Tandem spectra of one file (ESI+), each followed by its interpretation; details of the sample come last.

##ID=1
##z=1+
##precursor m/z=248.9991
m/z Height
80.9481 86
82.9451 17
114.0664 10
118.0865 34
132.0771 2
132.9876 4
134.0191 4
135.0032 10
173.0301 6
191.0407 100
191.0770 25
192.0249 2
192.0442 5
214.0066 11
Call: Not annotated. RT = 0.3 min

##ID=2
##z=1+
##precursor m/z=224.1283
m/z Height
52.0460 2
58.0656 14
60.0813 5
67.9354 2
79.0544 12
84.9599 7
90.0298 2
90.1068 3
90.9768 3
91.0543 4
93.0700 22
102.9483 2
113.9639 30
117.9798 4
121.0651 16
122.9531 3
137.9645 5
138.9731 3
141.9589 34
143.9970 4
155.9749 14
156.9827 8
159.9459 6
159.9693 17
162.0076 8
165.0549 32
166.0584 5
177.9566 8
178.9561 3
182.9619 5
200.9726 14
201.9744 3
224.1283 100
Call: Composition C12H18NO3+; not identified further. RT = 2.4 min

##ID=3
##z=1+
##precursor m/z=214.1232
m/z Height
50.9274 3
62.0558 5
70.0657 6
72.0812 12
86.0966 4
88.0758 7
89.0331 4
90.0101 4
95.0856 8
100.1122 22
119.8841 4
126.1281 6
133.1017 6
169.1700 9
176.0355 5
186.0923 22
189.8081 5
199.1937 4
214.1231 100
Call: Best ion formula, uncertain: C14H16NO+. RT = 3.1 min

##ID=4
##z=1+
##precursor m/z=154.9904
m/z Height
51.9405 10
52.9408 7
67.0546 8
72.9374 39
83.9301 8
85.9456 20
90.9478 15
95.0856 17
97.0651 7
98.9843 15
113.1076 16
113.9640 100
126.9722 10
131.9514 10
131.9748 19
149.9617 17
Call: Reads as inorganic or metal-containing ion. RT = 3.1 min

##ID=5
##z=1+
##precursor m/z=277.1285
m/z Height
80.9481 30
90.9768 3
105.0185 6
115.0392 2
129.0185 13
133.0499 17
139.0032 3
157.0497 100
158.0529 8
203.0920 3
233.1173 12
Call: [M+H]+ of C12H20O7, probably Triethyl citrate, CCOC(=O)CC(O)(CC(=O)OCC)C(=O)OCC. RT = 3.7 min.
Candidates for C12H20O7 [M+H]+, with the chance of each: 0.75 Triethyl citrate, CCOC(=O)CC(O)(CC(=O)OCC)C(=O)OCC; 0.25 none of these
Peaks: m/z 105.0185 C3H5O4+; m/z 129.0185 C5H5O4+; m/z 133.0499 C5H9O4+; m/z 157.0497 C7H9O4+

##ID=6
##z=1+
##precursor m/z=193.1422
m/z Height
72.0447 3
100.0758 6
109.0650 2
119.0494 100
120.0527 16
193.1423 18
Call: Composition C12H18NO+; not identified further. Class: Benzene and substituted derivatives. The selected precursor is its M+1 isotope peak. RT = 4.0 min

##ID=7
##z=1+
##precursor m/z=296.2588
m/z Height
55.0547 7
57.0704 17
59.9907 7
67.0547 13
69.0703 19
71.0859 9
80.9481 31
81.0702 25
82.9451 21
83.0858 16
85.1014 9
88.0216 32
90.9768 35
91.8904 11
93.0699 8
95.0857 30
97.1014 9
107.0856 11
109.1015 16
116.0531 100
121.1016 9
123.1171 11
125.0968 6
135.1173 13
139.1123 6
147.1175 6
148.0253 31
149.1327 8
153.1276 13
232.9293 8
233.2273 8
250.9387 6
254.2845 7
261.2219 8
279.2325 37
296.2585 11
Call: Composition C18H34NO2+; not identified further. A better scan would help confirm this. Some main peaks are unassigned, so the spectrum may be mixed. RT = 5.4 min

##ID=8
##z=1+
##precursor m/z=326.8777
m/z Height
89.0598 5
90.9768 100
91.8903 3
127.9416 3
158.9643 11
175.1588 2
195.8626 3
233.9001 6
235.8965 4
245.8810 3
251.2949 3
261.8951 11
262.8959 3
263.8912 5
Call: Probably not a sample metabolite as such: salt cluster ion, C2H6O6Cl2Na4K+. RT = 7.6 min

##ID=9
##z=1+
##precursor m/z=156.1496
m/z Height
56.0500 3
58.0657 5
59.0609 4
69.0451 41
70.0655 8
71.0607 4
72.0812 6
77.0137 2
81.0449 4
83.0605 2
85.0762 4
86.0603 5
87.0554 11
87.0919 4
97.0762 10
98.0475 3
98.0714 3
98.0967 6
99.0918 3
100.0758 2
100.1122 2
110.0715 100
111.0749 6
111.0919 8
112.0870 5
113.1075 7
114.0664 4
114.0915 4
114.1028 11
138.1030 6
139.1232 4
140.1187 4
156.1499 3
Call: Likely formula C8H17N3 ([M+H]+, ion C8H18N3+). Some main peaks are unassigned, so the spectrum may be mixed. RT = 7.9 min

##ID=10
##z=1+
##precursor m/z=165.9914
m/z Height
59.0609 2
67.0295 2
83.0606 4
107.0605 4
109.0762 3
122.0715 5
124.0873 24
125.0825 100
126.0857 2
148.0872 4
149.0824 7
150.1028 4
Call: Reads as inorganic or metal-containing ion. A better scan would help confirm this. RT = 8.2 min

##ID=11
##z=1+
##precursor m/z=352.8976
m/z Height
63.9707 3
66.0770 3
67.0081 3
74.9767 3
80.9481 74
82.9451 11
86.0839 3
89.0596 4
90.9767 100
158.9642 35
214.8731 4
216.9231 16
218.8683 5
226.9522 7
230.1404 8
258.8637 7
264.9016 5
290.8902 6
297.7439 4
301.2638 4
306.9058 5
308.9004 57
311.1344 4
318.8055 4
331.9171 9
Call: Reads as inorganic or metal-containing ion. RT = 8.3 min

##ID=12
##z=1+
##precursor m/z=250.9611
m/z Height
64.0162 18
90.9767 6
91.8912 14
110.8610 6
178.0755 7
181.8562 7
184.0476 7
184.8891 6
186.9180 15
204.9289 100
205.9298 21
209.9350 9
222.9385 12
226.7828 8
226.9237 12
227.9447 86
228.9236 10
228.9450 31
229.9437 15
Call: Reads as inorganic or metal-containing ion. RT = 8.4 min

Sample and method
Species: Homo sapiens
Mass spectrometer: Q Exactive
Sample: material: serum
Study: U19 T1000 Serum Untargeted Metabolomics
Repository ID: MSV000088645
